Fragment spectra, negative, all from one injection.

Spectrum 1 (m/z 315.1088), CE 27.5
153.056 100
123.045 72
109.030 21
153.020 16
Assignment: [M-H]- of C14H20O8; a weak lead is Cimidahurinine, OCCc1ccc(O)c(OC2OC(CO)C(O)C(O)C2O)c1 or something close to it. Confidence 0.50.
Candidates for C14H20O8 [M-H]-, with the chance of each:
- 2-Hydroxy-4-(2-hydroxyethyl)phenyl-beta-D-glucopyranoside, OCCc1ccc(OC2OC(CO)C(O)C(O)C2O)c(O)c1 0.10
- Cimidahurinine, OCCc1ccc(O)c(OC2OC(CO)C(O)C(O)C2O)c1 0.05
- other 0.85
Annotated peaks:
- 153.056: C8H9O3-
- 153.020: C7H5O4-
- 123.045: C7H7O2-
- 109.030: C6H5O2-

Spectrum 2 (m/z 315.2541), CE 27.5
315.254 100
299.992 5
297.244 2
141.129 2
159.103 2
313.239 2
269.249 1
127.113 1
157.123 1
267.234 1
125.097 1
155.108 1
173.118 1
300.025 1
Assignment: The ion is C18H35O4-. Confidence 1.00.
Annotated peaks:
- 315.254: C18H35O4- (precursor)
- 297.244: C18H33O3- loss of H2O
- 269.249: C17H33O2- loss of CH2O2
- 267.234: C17H31O2- loss of CH4O2
- 173.118: C9H17O3-
- 159.103: C8H15O3-
- 157.123: C9H17O2-
- 155.108: C9H15O2-
- 141.129: C9H17O-
- 127.113: C8H15O-
- 125.097: C8H13O-

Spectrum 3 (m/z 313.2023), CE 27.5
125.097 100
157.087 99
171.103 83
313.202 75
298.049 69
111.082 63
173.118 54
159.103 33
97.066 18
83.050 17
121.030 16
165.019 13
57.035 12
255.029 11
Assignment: Tentative composition C17H29O5-. Confidence 0.58.
Annotated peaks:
- 313.202: C17H29O5- (precursor)
- 173.118: C9H17O3-
- 171.103: C9H15O3-
- 159.103: C8H15O3-
- 157.087: C8H13O3-
- 125.097: C8H13O-
- 121.030: C7H5O2-
- 111.082: C7H11O-
- 97.066: C6H9O-
- 83.050: C5H7O-
- 57.035: C3H5O-

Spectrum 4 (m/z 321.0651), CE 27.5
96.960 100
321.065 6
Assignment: Likely formula C12H18O8S ([M-H]-, ion C12H17O8S-). Confidence 0.82.
Annotated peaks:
- 321.065: C12H17O8S- (precursor)
- 96.960: HO4S-

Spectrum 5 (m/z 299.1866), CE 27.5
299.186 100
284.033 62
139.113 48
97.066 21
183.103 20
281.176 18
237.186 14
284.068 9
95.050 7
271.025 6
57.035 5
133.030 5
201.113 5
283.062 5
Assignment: Likely formula C16H28O5 ([M-H]-, ion C16H27O5-). Confidence 0.99.
Annotated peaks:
- 299.186: C16H27O5- (precursor)
- 281.176: C16H25O4- loss of H2O
- 237.186: C15H25O2- loss of CH2O3
- 201.113: C10H17O4- loss of C6H10O
- 183.103: C10H15O3-
- 139.113: C9H15O-
- 133.030: C8H5O2-
- 97.066: C6H9O-
- 95.050: C6H7O-
- 57.035: C3H5O-

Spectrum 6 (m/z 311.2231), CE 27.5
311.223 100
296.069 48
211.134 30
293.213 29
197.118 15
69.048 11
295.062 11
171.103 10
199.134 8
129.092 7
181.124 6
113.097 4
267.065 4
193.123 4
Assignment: The ion is C18H31O4-. Confidence 1.00.
Annotated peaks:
- 311.223: C18H31O4- (precursor)
- 293.213: C18H29O3- loss of H2O
- 211.134: C12H19O3-
- 199.134: C11H19O3-
- 197.118: C11H17O3-
- 193.123: C12H17O2-
- 181.124: C11H17O2-
- 171.103: C9H15O3-
- 129.092: C7H13O2-
- 113.097: C7H13O-

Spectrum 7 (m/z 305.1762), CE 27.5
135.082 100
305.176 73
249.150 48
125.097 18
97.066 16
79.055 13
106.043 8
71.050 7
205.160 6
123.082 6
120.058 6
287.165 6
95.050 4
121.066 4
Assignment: A weak lead: FA 18:5;O2, C18H26O4, [M-H]-. Confidence 0.51.
Annotated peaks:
- 305.176: C18H25O4- (precursor)
- 287.165: C18H23O3- loss of H2O
- 249.150: C15H21O3- loss of C3H4O
- 205.160: C14H21O-
- 135.082: C9H11O-
- 125.097: C8H13O-
- 123.082: C8H11O-
- 97.066: C6H9O-
- 79.055: C6H7-
- 71.050: C4H7O-

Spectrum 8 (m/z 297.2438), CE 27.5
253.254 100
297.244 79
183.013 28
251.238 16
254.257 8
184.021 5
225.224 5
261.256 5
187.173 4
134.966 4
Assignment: Losses from the precursor: CO2 to 253.254, CH2O2 to 251.238. Candidate ion formulas, none certain: C18H33O3- (42% of fragment height). If C18H33O3-: peaks explained: 253.254 C17H33O-, 251.238 C17H31O-, 225.224 C15H29O-.

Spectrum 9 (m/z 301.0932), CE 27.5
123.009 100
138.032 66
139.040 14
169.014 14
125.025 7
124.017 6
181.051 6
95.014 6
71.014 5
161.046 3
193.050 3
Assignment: [M-H]- of C13H18O8; a weak lead is Tachioside, COc1cc(OC2OC(CO)C(O)C(O)C2O)ccc1O or something close to it. Confidence 0.51.
Candidates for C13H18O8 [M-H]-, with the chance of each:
- Tachioside, COc1cc(OC2OC(CO)C(O)C(O)C2O)ccc1O 0.18
- Methoxybenzenediol + O-Hex, COc1cc(O)ccc1OC1OC(CO)C(O)C(O)C1O 0.05
- other 0.77
Annotated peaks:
- 181.051: C9H9O4-
- 169.014: C7H5O5-
- 139.040: C7H7O3-
- 138.032: C7H6O3-•
- 125.025: C6H5O3-
- 95.014: C5H3O2-
- 71.014: C3H3O2-

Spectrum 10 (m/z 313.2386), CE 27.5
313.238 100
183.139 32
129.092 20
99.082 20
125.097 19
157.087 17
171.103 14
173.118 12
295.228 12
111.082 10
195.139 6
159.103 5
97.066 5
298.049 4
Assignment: Tentative composition C18H33O4-. This spectrum alone may not be enough to confirm it. Confidence 0.76.
Annotated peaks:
- 313.238: C18H33O4- (precursor)
- 295.228: C18H31O3- loss of H2O
- 195.139: C12H19O2-
- 183.139: C11H19O2-
- 173.118: C9H17O3-
- 171.103: C9H15O3-
- 159.103: C8H15O3-
- 157.087: C8H13O3-
- 129.092: C7H13O2-
- 125.097: C8H13O-
- 111.082: C7H11O-
- 99.082: C6H11O-
- 97.066: C6H9O-

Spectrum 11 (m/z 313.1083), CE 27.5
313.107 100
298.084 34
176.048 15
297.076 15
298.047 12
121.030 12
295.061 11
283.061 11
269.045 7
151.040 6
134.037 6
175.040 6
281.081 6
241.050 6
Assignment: Likely formula C18H18O5 ([M-H]-, ion C18H17O5-). Confidence 0.99.
Candidates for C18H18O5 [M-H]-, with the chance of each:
- COc1cc(C2Oc3c(O)ccc(C(C)=O)c3C2C)ccc1O 0.17
- COc1c(O)cc2c(c1C)OC(c1ccc3c(c1)OCO3)C2C 0.10
- COc1c(C)c(O)cc2c1OC(c1ccc3c(c1)OCO3)C2C 0.04
- other 0.69
Annotated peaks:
- 313.107: C18H17O5- (precursor)
- 297.076: C17H13O5- loss of CH4
- 283.061: C16H11O5- loss of C2H6
- 281.081: C17H13O4- loss of CH4O
- 241.050: C14H9O4- loss of C4H8O
- 176.048: C10H8O3-•
- 175.040: C10H7O3-
- 151.040: C8H7O3-
- 134.037: C8H6O2-•
- 121.030: C7H5O2-

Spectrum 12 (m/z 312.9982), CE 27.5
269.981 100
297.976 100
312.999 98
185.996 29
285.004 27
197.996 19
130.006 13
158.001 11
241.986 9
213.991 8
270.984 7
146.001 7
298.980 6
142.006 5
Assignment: Losses from the precursor: CO to 285.004. Candidate ion formulas, none certain: C10H6ClN4O6- (90% of fragment height).

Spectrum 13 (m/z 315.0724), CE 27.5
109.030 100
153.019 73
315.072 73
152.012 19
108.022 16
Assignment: [M-H]- of C13H16O9; a weak lead is 2,3-dihydroxybenzoic acid 3-O-glucoside, O=C(O)c1cccc(OC2OC(CO)C(O)C(O)C2O)c1O or something close to it. Confidence 0.51.
Candidates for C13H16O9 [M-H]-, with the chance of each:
- 2,3-dihydroxybenzoic acid 3-O-glucoside, O=C(O)c1cccc(OC2OC(CO)C(O)C(O)C2O)c1O 0.18
- Protocatechuic acid 3-glucoside, O=C(O)c1ccc(O)c(OC2OC(CO)C(O)C(O)C2O)c1 0.09
- Protocatechuic acid 4-O-beta-glucoside, O=C(O)c1ccc(OC2OC(CO)C(O)C(O)C2O)c(O)c1 0.06
- other 0.67
Annotated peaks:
- 315.072: C13H15O9- (precursor)
- 153.019: C7H5O4-
- 152.012: C7H4O4-•
- 109.030: C6H5O2-
- 108.022: C6H4O2-•

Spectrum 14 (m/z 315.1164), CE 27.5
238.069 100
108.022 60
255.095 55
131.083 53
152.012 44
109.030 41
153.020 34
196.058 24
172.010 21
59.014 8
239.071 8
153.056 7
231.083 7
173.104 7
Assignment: Losses from the precursor: C2H4O2 to 255.095. Low-mass fragments fit 131.083 C5H11N2O2-, 109.030 C6H5O2-, 59.014 C2H3O2-.

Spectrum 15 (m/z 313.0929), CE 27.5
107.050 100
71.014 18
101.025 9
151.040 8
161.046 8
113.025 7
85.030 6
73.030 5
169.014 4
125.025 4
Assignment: [M-H]- of C14H18O8; a weak lead is O=C(O)Cc1ccc(OC2OC(CO)C(O)C(O)C2O)cc1 or something close to it. Confidence 0.51.
Candidates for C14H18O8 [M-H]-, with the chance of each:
- O=C(O)Cc1ccc(OC2OC(CO)C(O)C(O)C2O)cc1 0.26
- other 0.74
Annotated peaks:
- 169.014: C7H5O5-
- 161.046: C6H9O5-
- 151.040: C8H7O3-
- 125.025: C6H5O3-
- 113.025: C5H5O3-
- 107.050: C7H7O-
- 101.025: C4H5O3-
- 85.030: C4H5O2-
- 73.030: C3H5O2-
- 71.014: C3H3O2-

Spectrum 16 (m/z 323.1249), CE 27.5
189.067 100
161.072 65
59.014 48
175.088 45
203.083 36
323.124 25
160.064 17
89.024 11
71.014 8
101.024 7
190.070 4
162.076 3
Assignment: Likely Quinoxalinedione + 2Methyl +, Cc1cc2[nH]c(=O)c(=O)n(CC(O)C(O)C(O)CO)c2cc1C (C15H20N2O6, [M-H]-). Confidence 0.83.
Candidates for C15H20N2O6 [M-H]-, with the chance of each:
- Quinoxalinedione + 2Methyl +, Cc1cc2[nH]c(=O)c(=O)n(CC(O)C(O)C(O)CO)c2cc1C 0.83
- other 0.17
Annotated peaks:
- 323.124: C15H19N2O6- (precursor)
- 203.083: C11H11N2O2- (piece *Cn1c(=O)c(=O)[nH]c2cc(C)c(C)cc21)
- 189.067: C10H9N2O2- (piece *n1c(=O)c(=O)[nH]c2cc(C)c(C)cc21)
- 175.088: C10H11N2O-
- 161.072: C9H9N2O-
- 160.064: C9H8N2O-•
- 101.024: C4H5O3-
- 89.024: C3H5O3-
- 71.014: C3H3O2-
- 59.014: C2H3O2-

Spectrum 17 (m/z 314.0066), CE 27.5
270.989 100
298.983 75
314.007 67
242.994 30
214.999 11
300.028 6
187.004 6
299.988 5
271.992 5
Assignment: Candidate ion formulas, none certain: C12H9ClNO7- (75% of fragment height).

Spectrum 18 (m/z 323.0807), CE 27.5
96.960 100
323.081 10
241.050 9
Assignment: Tentative composition C12H19O8S-. Confidence 0.82.
Annotated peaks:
- 323.081: C12H19O8S- (precursor)
- 96.960: HO4S-

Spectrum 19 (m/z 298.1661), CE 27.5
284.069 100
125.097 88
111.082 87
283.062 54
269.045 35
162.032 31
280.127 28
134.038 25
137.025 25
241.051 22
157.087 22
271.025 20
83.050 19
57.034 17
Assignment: Tentative composition C15H24NO5-. Confidence 0.87.
Annotated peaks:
- 162.032: C9H6O3-•
- 157.087: C8H13O3-
- 137.025: C7H5O3-
- 134.038: C8H6O2-•
- 125.097: C8H13O-
- 111.082: C7H11O-
- 83.050: C5H7O-
- 57.034: C3H5O-

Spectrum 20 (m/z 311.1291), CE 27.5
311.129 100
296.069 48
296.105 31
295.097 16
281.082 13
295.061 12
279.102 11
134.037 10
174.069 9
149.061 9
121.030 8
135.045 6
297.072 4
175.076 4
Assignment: The ion is C19H19O4-. Confidence 1.00.
Annotated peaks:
- 311.129: C19H19O4- (precursor)
- 296.105: C18H16O4-•
- 295.097: C18H15O4- loss of CH4
- 281.082: C17H13O4- loss of C2H6
- 279.102: C18H15O3- loss of CH4O
- 175.076: C11H11O2-
- 174.069: C11H10O2-•
- 149.061: C9H9O2-
- 135.045: C8H7O2-
- 134.037: C8H6O2-•
- 121.030: C7H5O2-

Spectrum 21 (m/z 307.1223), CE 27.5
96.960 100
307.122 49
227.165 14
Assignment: Tentative composition C13H23O6S-. Confidence 0.88.
Annotated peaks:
- 307.122: C13H23O6S- (precursor)
- 227.165: C13H23O3- loss of SO3
- 96.960: HO4S-

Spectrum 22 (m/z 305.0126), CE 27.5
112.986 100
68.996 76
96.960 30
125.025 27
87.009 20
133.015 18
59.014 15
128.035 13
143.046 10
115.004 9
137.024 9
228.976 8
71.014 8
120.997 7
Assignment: Low-mass fragments fit 125.025 C6H5O3-, 115.004 C4H3O4-, 87.009 C3H3O3-, 71.014 C3H3O2-, 59.014 C2H3O2-.

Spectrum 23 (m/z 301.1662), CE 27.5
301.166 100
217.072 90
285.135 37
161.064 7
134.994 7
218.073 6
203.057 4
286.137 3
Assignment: Candidate ion formulas, none certain: C15H25O6- (62% of fragment height). The first would be C15H26O6 as [M-H]-. If C15H25O6-: fragments: 285.135 C14H21O6-, 217.072 C9H13O6-, 203.057 C8H11O6-, 134.994 C3H3O6-.

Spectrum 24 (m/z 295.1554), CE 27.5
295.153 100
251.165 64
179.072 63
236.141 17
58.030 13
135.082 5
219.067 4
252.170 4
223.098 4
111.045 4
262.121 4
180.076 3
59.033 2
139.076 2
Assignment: Losses from the precursor: CO2 to 251.165. Candidate ion formulas, none certain: C16H23O5- (53% of fragment height). The first would be C16H24O5 as [M-H]-. If C16H23O5-: fragment formulas: 251.165 C15H23O3-, 223.098 C12H15O4-, 179.072 C10H11O3-, 135.082 C9H11O-, 111.045 C6H7O2-.

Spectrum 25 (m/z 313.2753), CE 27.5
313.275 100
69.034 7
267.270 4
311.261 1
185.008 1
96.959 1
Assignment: The ion is C19H37O3-.

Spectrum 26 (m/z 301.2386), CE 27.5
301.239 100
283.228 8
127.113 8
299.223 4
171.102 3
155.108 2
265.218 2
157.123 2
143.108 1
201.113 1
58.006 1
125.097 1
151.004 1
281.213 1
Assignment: [M-H]- of C17H34O4; a weak lead is CCCCCCCC(O)C(O)CCCCCCCC(=O)O or something close to it. Confidence 0.52.
Candidates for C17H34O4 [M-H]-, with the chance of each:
- CCCCCCCC(O)C(O)CCCCCCCC(=O)O 0.35
- 9,17-dihydroxyheptadecanoic acid, O=C(O)CCCCCCCC(O)CCCCCCCCO 0.04
- other 0.61
Annotated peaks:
- 301.239: C17H33O4- (precursor)
- 283.228: C17H31O3- loss of H2O
- 265.218: C17H29O2- loss of 2 H2O
- 201.113: C10H17O4-
- 171.102: C9H15O3-
- 157.123: C9H17O2-
- 155.108: C9H15O2-
- 143.108: C8H15O2-
- 127.113: C8H15O-
- 125.097: C8H13O-

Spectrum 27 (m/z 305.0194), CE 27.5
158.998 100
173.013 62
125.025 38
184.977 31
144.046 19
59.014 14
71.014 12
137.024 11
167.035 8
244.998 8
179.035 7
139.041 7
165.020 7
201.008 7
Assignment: Low-mass fragments fit 139.041 C7H7O3-, 125.025 C6H5O3-, 71.014 C3H3O2-, 59.014 C2H3O2-.

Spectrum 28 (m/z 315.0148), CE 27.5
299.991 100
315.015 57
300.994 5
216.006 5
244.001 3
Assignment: [M-H]- of C15H8O8; a weak lead is 3-O-methylellagic acid, COc1c(O)cc2c(=O)oc3c(O)c(O)cc4c(=O)oc1c2c34 or something close to it. Confidence 0.51.
Candidates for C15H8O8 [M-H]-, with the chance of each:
- 3-O-methylellagic acid, COc1c(O)cc2c(=O)oc3c(O)c(O)cc4c(=O)oc1c2c34 0.28
- COc1cc2c(=O)oc3c(O)c(O)cc4c(=O)oc(c1O)c2c34 0.11
- COc1c(O)cc2oc(=O)c3cc(O)c(O)c4oc(=O)c1c2c43 (in silico) 0.07
- other 0.54

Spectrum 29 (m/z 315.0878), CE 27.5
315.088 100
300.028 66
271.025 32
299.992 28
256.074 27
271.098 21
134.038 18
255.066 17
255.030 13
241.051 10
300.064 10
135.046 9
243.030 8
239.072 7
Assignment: The ion is C17H15O6-. Confidence 0.91.
Annotated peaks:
- 315.088: C17H15O6- (precursor)
- 300.064: C16H12O6-•
- 271.098: C16H15O4- loss of CO2
- 256.074: C15H12O4-•
- 255.066: C15H11O4- loss of C2H4O2
- 243.030: C13H7O5- loss of C4H8O
- 241.051: C14H9O4- loss of C3H6O2
- 239.072: C15H11O3- loss of C2H4O3
- 135.046: C8H7O2-
- 134.038: C8H6O2-•

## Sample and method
Source given for the study: Callistemon rigidus
Instrument: Q Exactive
Project: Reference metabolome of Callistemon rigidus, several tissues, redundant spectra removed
